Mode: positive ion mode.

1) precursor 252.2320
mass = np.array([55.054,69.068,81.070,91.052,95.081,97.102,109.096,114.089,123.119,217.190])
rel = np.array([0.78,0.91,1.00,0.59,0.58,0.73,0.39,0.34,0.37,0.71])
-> Best ion formula, uncertain: C16H30NO+. Much of the strong signal is not assigned to this ion. tR 26.3 min.

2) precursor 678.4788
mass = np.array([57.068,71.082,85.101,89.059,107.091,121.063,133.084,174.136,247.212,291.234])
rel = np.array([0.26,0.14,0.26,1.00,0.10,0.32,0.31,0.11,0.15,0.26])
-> Tentatively CC(C)CCCCCCc1ccc(OCCOCCOCCOCCOCCOCCOCCOCCOCCOCCO)cc1 or a related isomer (C35H64O11, [M+NH4]+). tR 26.3 min.
Peak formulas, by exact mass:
  291.234 C19H31O2+
  121.063 C8H9O+
  89.059 C4H9O2+
  85.101 C6H13+
Chance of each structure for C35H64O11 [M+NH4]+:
  CCCCCCCCCc1ccc(OCCOCCOCCOCCOCCOCCOCCOCCOCCOCCO)cc1, p=29%
  CCCCCCC(C)(C)c1ccc(OCCOCCOCCOCCOCCOCCOCCOCCOCCOCCO)cc1, p=14%
  CC(C)C(C)CC(C)(C)c1ccc(OCCOCCOCCOCCOCCOCCOCCOCCOCCOCCO)cc1, p=6%
  CC(C)CCCCCCc1ccc(OCCOCCOCCOCCOCCOCCOCCOCCOCCOCCO)cc1, p=3%
  something else, p=48%

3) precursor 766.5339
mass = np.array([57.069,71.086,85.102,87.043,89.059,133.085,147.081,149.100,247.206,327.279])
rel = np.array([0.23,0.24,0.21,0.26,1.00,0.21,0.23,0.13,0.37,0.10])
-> Tentatively CCCCCCCCCc1ccc(OCCOCCOCCOCCOCCOCCOCCOCCOCCOCCOCCOCCO)cc1 or a related isomer (C39H72O13, [M+NH4]+). Likely class: Phenol ethers. tR 26.3 min.
Peak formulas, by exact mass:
  247.206 C17H27O+
  147.081 C10H11O+
  133.085 C6H13O3+
  89.059 C4H9O2+
  87.043 C4H7O2+
  85.102 C6H13+
  71.086 C5H11+
  57.069 C4H9+
Chance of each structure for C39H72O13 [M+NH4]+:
  CCCCCCCCCc1ccc(OCCOCCOCCOCCOCCOCCOCCOCCOCCOCCOCCOCCO)cc1, p=17%
  CCCCCCC(C)(C)c1ccc(OCCOCCOCCOCCOCCOCCOCCOCCOCCOCCOCCOCCO)cc1, p=10%
  CCC(C)CCC(CC)c1ccc(OCCOCCOCCOCCOCCOCCOCCOCCOCCOCCOCCOCCO)cc1, p=6%
  CCCCC(CCCC)c1ccc(OCCOCCOCCOCCOCCOCCOCCOCCOCCOCCOCCOCCO)cc1, p=3%
  something else, p=64%

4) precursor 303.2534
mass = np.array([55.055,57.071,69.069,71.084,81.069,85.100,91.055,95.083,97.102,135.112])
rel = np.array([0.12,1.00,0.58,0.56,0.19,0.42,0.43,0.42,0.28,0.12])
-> Tentatively the lipid MG 14:0 (C17H34O4, [M+H]+). tR 26.3 min.
Peak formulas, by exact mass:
  97.102 C7H13+
  91.055 C7H7+
  85.100 C6H13+
  81.069 C6H9+
  71.084 C5H11+
  69.069 C5H9+
  57.071 C4H9+
  55.055 C4H7+

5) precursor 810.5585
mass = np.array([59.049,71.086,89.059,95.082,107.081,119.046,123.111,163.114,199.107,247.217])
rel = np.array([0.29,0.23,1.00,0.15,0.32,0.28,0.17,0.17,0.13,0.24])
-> Small ions: 89.059 C4H9O2+, 71.086 C5H11+, 59.049 C3H7O+. tR 26.4 min.

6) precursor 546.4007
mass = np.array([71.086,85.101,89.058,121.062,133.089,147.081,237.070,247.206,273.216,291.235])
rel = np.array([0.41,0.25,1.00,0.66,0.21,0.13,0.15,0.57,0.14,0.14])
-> Ion formula C29H56NO8+; adduct and structure open. tR 26.4 min.

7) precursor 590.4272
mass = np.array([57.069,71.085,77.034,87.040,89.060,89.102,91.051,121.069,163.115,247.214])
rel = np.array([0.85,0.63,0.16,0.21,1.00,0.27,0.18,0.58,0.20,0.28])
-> Best ion formula, uncertain: C31H60NO9+. tR 26.4 min.
Peak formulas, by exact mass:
  71.085 C5H11+
  57.069 C4H9+

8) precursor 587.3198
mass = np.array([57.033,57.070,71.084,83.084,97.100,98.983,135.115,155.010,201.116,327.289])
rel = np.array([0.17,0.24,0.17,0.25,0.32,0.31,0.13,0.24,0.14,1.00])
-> Probably LPI 17:0, C26H51O12P, as [M+H]+. tR 26.4 min.
Peak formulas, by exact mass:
  327.289 C20H39O3+
  155.010 C3H8O5P+
  98.983 H4O4P+
  97.100 C7H13+
  83.084 C6H11+
  71.084 C5H11+
  57.070 C4H9+
  57.033 C3H5O+

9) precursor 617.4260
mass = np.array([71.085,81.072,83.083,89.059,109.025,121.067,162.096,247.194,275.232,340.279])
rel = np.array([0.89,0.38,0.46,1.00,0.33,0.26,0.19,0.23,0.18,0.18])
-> Ion formula C33H61O10+; adduct and structure open. This ion alone may not settle the call. Much of the strong signal is not assigned to this ion. tR 26.4 min.

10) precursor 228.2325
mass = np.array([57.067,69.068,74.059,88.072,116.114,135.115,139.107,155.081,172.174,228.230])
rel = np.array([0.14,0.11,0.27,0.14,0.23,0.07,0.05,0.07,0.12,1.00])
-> Tentatively Tetradecanamide, CCCCCCCCCCCCCC(N)=O or a related isomer (C14H29NO, [M+H]+). tR 26.5 min.

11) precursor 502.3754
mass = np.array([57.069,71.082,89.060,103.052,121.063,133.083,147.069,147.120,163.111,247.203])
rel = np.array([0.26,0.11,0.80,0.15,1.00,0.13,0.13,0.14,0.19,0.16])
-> Best ion formula, uncertain: C27H52NO7+. Much of the strong signal is not assigned to this ion. tR 26.5 min.

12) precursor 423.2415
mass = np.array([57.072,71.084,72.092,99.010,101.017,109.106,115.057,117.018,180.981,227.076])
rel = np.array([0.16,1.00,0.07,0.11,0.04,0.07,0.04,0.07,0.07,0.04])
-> Tentatively Docusate, CCCCC(CC)COC(=O)CC(C(=O)OCC(CC)CCCC)S(=O)(=O)O (C20H38O7S, [M+H]+). Likely class: Fatty Acyls. tR 26.5 min.
Peak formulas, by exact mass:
  180.981 C4H5O6S+
  117.018 C4H5O4+
  71.084 C5H11+
Chance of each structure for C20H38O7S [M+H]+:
  Docusate, CCCCC(CC)COC(=O)CC(C(=O)OCC(CC)CCCC)S(=O)(=O)O, p=54%
  1,4-dioctoxy-1,4-dioxobutane-2-sulfonic acid, CCCCCCCCOC(=O)CC(C(=O)OCCCCCCCC)S(=O)(=O)O, p=6%
  1,4-bis(2,2-dimethylhexoxy)-1,4-dioxobutane-2-sulfonic acid, CCCCC(C)(C)COC(=O)CC(C(=O)OCC(C)(C)CCCC)S(=O)(=O)O, p=4%
  1,4-di(octan-2-yloxy)-1,4-dioxobutane-2-sulfonic acid, CCCCCCC(C)OC(=O)CC(C(=O)OC(C)CCCCCC)S(=O)(=O)O, p=4%
  CC(COC(=O)CC(C(=O)OCC(C)CC(C)(C)C)S(=O)(=O)O)CC(C)(C)C, p=4%
  something else, p=28%

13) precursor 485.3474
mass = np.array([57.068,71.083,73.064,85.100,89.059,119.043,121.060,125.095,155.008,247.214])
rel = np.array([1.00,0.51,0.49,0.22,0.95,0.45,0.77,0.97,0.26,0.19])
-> Best ion formula, uncertain: C27H49O7+. This ion alone may not settle the call. tR 26.5 min.
Peak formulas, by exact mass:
  125.095 C8H13O+
  85.100 C6H13+
  73.064 C4H9O+
  57.068 C4H9+

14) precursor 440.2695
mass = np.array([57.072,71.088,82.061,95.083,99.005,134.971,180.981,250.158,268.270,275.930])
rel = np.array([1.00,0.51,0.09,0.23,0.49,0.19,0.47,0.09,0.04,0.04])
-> Ion formula C20H42NO7S+; adduct and structure open. This ion alone may not settle the call. Much of the strong signal is not assigned to this ion. tR 26.5 min.

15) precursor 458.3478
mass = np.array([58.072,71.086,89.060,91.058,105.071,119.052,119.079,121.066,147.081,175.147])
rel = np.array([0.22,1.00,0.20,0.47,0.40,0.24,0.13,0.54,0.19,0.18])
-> Best ion formula, uncertain: C25H48NO6+. This scan alone may not settle the call. tR 26.5 min.
Peak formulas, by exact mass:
  175.147 C13H19+
  147.081 C10H11O+
  121.066 C8H9O+
  105.071 C8H9+
  71.086 C5H11+
Chance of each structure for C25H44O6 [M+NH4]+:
  CCCCCCCCCc1ccc(OCCOCCOCCOCCOCCO)cc1, p=23%
  CCCCCCCCCc1ccccc1OCCOCCOCCOCCOCCO, p=5%
  CCCCCCC(C)(C)c1ccc(OCCOCCOCCOCCOCCO)cc1, p=3%
  something else, p=69%

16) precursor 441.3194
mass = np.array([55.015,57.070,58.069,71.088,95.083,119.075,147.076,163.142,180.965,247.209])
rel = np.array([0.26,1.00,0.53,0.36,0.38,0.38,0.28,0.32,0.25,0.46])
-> Best ion formula, uncertain: C25H45O6+. This ion alone may not settle the call. Much of the strong signal is not assigned to this ion. tR 26.5 min.

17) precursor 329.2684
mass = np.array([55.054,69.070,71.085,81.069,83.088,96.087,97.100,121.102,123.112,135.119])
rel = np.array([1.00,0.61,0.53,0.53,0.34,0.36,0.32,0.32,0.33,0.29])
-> Likely formula C19H36O4 ([M+H]+, ion C19H37O4+). tR 26.6 min.
Peak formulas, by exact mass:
  121.102 C9H13+
  97.100 C7H13+
  81.069 C6H9+
  71.085 C5H11+
  69.070 C5H9+
  55.054 C4H7+

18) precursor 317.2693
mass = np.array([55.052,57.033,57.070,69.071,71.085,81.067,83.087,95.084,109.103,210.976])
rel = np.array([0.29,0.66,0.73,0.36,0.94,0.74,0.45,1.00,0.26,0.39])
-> Best ion formula, uncertain: C18H37O4+. This ion alone may not settle the call. tR 26.6 min.
Peak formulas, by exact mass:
  95.084 C7H11+
  83.087 C6H11+
  71.085 C5H11+
  69.071 C5H9+
  57.070 C4H9+
  57.033 C3H5O+

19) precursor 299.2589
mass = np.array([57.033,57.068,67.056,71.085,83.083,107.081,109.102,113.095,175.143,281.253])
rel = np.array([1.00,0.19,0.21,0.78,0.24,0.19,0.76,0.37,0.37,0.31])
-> Likely formula C18H34O3 ([M+H]+, ion C18H35O3+). tR 26.6 min.
Peak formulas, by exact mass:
  113.095 C7H13O+
  109.102 C8H13+
  71.085 C5H11+
  67.056 C5H7+
  57.068 C4H9+
  57.033 C3H5O+

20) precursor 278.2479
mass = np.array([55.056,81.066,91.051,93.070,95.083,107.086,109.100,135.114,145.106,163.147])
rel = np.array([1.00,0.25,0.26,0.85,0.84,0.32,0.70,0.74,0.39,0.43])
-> Best ion formula, uncertain: C18H32NO+. tR 26.7 min.
Peak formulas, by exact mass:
  163.147 C12H19+
  109.100 C8H13+
  107.086 C8H11+
  93.070 C7H9+
  55.056 C4H7+

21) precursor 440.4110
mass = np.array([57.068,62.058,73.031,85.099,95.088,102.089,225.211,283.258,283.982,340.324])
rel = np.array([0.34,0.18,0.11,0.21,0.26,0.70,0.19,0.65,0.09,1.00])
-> Small ions: 62.058 C2H8NO+, 57.068 C4H9+. tR 26.7 min.

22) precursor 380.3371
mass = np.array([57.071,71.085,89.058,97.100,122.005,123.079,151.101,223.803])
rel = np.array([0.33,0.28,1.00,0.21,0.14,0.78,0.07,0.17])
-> Best ion formula, uncertain: C20H46NO5+. tR 26.7 min.
Peak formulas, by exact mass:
  123.079 C8H11O+
  97.100 C7H13+
  71.085 C5H11+
  57.071 C4H9+

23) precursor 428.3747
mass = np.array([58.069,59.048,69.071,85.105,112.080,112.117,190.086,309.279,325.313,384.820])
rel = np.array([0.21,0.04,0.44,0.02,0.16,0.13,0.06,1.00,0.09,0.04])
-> Best ion formula, uncertain: C25H50NO4+. tR 26.8 min.
Peak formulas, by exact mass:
  325.313 C21H41O2+
  309.279 C20H37O2+
  69.071 C5H9+
  59.048 C3H7O+
Chance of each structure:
  CCCCCCCCC=CCCCCCCCC(=O)OCC[N+](C)(C)CC(O)CO as [M]+, p=15%
  CCCCCCCCC=CCCCCCCCC(=O)OCC[N+](C)(CCO)CCO as [M]+, p=10%
  1-O-decyl 10-O-(3-methylbut-2-enyl) decanedioate, CCCCCCCCCCOC(=O)CCCCCCCCC(=O)OCC=C(C)C as [M+NH4]+, p=5%
  something else, p=70%

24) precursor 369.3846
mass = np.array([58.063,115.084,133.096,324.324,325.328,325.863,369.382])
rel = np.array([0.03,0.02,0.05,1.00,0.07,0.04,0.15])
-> Losses from the precursor: C2H7N to 324.324. Candidate ion formulas, none certain: C23H49N2O+ 0.26. tR 26.8 min.

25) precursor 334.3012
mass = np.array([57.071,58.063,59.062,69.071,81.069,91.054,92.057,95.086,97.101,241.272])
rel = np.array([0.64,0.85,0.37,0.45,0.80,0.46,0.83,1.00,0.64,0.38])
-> Small ions: 97.101 C7H13+, 69.071 C5H9+, 59.062 C2H7N2+, 58.063 C3H8N+, 57.071 C4H9+. tR 26.9 min.

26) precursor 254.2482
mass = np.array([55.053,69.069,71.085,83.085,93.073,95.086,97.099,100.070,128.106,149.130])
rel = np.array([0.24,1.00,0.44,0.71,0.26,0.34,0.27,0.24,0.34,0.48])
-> Tentatively the lipid FA 16:1 amide (C16H31NO, [M+H]+). tR 26.9 min.
Peak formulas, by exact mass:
  128.106 C7H14NO+
  95.086 C7H11+
  83.085 C6H11+
  71.085 C5H11+
  69.069 C5H9+
  55.053 C4H7+

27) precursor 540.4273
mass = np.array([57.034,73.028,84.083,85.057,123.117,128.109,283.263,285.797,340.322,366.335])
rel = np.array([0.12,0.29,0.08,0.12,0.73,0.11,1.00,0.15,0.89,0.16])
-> Likely formula C31H57NO6 ([M+H]+, ion C31H58NO6+). Likely class: Fatty Acyls. tR 26.9 min.
Peak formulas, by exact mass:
  366.335 C23H44NO2+
  340.322 C21H42NO2+
  283.263 C18H35O2+
  123.117 C9H15+
  84.083 C5H10N+
  73.028 C3H5O2+
  57.034 C3H5O+
Chance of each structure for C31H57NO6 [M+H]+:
  CCCCCCCCCCCCCCCC(=O)OCCN1C(C)(C)CC(OC(=O)CCC(=O)O)CC1(C)C (in silico), p=23%
  something else, p=77%

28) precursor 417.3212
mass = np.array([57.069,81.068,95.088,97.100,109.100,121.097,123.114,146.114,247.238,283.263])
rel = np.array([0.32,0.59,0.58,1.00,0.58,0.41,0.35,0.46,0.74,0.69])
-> Small ions: 97.100 C7H13+, 57.069 C4H9+. tR 26.9 min.

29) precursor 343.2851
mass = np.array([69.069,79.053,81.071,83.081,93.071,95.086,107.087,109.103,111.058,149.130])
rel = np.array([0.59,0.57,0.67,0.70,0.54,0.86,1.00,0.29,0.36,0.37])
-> Best ion formula, uncertain: C20H39O4+. tR 26.9 min.
Peak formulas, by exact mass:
  107.087 C8H11+
  95.086 C7H11+
  93.071 C7H9+
  81.071 C6H9+
  79.053 C6H7+
  69.069 C5H9+
Chance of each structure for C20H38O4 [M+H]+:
  2,2-dihydroxyethyl (Z)-octadec-9-enoate, CCCCCCCCC=CCCCCCCCC(=O)OCC(O)O, p=17%
  [hydroxy(methoxy)methyl] octadec-9-enoate, CCCCCCCCC=CCCCCCCCC(=O)OC(O)OC, p=3%
  something else, p=80%

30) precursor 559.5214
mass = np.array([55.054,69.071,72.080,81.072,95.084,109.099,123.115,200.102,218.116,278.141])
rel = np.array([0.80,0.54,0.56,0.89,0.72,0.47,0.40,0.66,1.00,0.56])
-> Tentatively the lipid FA 18:2 amide (C18H33NO, [2M+H]+). This ion alone may not settle the call. tR 27.0 min.
Peak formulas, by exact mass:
  218.116 C13H16NO2+
  95.084 C7H11+
  81.072 C6H9+
  72.080 C4H10N+
  69.071 C5H9+
  55.054 C4H7+

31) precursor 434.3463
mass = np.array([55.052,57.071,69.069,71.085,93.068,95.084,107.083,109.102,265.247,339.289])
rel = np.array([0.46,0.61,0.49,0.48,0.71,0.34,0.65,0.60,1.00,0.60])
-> Small ions: 109.102 C8H13+, 71.085 C5H11+, 69.069 C5H9+, 57.071 C4H9+. tR 27.0 min.

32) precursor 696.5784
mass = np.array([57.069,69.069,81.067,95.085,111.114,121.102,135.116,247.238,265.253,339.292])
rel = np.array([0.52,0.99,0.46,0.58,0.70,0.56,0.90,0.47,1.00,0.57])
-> Best ion formula, uncertain: C41H78NO7+. tR 27.0 min.
Peak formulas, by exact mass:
  339.292 C21H39O3+
  265.253 C18H33O+
  135.116 C10H15+
  121.102 C9H13+
  95.085 C7H11+
  69.069 C5H9+
  57.069 C4H9+

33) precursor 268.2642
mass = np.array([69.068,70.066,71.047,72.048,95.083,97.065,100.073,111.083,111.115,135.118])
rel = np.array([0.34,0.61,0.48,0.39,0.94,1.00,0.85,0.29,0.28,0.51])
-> Likely formula C17H33NO ([M+H]+, ion C17H34NO+). Much of the strong signal is not assigned to this ion. tR 27.1 min.

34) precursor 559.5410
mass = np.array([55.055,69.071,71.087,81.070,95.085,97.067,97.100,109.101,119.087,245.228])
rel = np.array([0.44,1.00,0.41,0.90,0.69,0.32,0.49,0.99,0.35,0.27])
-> Small ions: 97.100 C7H13+, 71.087 C5H11+, 69.071 C5H9+, 55.055 C4H7+. tR 27.1 min.

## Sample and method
Species: Streptomyces sp.
Acquired on: 6530A Q-TOF LC/MS
This injection: latitude and longitude as deposited: 26.59 N, 102.03 W; strain: CC228A
Data set: Mexican Actinobacterial Isolates
